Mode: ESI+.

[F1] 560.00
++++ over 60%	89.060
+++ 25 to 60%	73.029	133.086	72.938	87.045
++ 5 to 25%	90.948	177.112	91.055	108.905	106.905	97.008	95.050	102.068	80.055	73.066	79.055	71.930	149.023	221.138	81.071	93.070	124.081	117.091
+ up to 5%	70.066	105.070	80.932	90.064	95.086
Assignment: Reads as inorganic or metal-containing ion. A better scan would help confirm this. It comes off at 1219 s.

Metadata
MS platform: Q Exactive
Run details: material: sewage sludge
Title: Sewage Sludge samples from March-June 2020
